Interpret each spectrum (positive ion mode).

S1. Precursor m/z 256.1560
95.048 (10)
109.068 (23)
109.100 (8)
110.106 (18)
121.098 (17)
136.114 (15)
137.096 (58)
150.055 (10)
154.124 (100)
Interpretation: Ion formula probably C13H22NO4+. A better scan would help confirm this. Retention 208 s.

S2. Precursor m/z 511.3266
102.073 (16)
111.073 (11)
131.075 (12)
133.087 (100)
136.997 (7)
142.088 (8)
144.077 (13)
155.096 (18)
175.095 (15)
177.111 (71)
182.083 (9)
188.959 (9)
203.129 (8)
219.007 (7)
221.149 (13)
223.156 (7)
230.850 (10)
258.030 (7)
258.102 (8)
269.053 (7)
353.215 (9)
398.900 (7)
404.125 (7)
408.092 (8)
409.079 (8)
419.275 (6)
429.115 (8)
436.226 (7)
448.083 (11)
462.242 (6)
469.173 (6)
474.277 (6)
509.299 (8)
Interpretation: Ion formula probably C28H47O8+. Estimated probability 0.58. Retention 223 s.
Peak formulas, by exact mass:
- 175.095: C8H15O4+
- 203.129: C10H19O4+
- 353.215: C16H33O8+

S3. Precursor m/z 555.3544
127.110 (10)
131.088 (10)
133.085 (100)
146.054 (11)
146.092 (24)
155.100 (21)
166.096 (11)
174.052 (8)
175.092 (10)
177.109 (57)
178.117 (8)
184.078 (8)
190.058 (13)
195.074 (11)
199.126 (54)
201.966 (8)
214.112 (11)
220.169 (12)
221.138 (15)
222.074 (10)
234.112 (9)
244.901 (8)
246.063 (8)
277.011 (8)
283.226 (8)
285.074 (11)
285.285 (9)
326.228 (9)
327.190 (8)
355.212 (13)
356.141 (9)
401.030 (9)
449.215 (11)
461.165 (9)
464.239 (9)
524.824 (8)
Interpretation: Ion formula probably C30H51O9+. A better scan would help confirm this. Much of the strong signal is not assigned to this ion. Retention 227 s.

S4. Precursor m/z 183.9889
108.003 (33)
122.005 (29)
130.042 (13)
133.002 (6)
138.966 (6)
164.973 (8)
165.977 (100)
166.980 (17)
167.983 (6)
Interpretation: Ion formula probably C7H6NOS2+. This spectrum alone may not be enough to confirm it. Estimated probability 0.69. Retention 234 s.
Structure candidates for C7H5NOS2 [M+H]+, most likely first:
- 2-hydroxysulfanyl-1,3-benzothiazole, OSc1nc2ccccc2s1 (0.37)
- not listed (0.63)
Peak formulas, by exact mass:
- 122.005: C6H4NS+
- 165.977: C7H4NS2+

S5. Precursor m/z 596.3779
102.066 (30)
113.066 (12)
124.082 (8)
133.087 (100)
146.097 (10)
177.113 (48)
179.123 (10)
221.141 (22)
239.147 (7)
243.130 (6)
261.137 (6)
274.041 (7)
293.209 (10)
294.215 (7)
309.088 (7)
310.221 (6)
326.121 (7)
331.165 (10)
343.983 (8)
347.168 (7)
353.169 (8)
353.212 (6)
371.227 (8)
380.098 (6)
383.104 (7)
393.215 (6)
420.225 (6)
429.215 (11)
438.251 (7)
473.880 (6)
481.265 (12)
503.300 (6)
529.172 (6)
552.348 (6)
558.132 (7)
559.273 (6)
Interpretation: Ion formula probably C32H54NO9+. Estimated probability 0.53. Retention 249 s.
Peak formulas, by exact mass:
- 146.097: C10H12N+
- 239.147: C10H23O6+
- 293.209: C18H29O3+
- 310.221: C14H32NO6+
- 326.121: C15H20NO7+
- 347.168: C16H27O8+
- 371.227: C16H35O9+
- 420.225: C19H34NO9+
- 429.215: C21H33O9+
- 438.251: C23H36NO7+
- 503.300: C29H43O7+
- 552.348: C30H50NO8+

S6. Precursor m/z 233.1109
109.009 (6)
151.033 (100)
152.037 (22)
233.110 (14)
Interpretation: C13H17N2S+; most likely C13H16N2S as [M+H]+. No structure assigned. A better scan would help confirm this. Estimated probability 0.91. Retention 253 s.
Structure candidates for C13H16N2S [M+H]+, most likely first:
- N-Cyclohexyl-1,3-benzothiazol-2-amine, c1ccc2sc(NC3CCCCC3)nc2c1 (0.29)
- not listed (0.71)
Peak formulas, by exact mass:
- 151.033: C7H7N2S+
- 233.110: C13H17N2S+ precursor

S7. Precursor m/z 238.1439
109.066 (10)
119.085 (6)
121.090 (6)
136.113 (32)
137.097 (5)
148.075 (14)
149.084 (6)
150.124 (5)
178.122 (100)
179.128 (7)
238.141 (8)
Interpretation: C13H20NO3+; most likely C13H19NO3 as [M+H]+. No structure assigned. Estimated probability 0.84. Retention 279 s.
Peak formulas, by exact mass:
- 109.066: C7H9O+
- 119.085: C9H11+
- 136.113: C9H14N+
- 137.097: C9H13O+
- 148.075: C9H10NO+
- 178.122: C11H16NO+
- 238.141: C13H20NO3+ precursor

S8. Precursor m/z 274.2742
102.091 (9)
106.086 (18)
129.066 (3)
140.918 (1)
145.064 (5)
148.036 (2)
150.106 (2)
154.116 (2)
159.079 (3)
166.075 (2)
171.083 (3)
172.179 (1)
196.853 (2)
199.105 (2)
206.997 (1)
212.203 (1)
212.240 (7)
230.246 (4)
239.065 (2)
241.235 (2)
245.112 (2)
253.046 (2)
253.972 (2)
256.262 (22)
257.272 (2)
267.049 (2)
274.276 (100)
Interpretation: Ion formula C16H36NO2+; adduct and structure open. Estimated probability 0.97. Retention 296 s.
Structure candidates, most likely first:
- Palmitic acid, CCCCCCCCCCCCCCCC(=O)O as [M+NH4]+ (0.25)
- Lauryldiethanolamine, CCCCCCCCCCCCN(CCO)CCO as [M+H]+ (0.12)
- not listed (0.63)
Peak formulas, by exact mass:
- 102.091: C5H12NO+
- 106.086: C4H12NO2+
- 230.246: C14H32NO+
- 256.262: C16H34NO+
- 274.276: C16H36NO2+ precursor

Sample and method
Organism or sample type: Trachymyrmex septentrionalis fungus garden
Mass spectrometer: maXis
Preparation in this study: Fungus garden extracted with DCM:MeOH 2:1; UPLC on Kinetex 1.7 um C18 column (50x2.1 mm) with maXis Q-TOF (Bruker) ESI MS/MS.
Extract: DCM:MeOH 2:1
Material: fungus garden
Method: C18 UHPLC, maXis Q-TOF ESI
Project: 20180213 NSF FGA metadata MassIVE
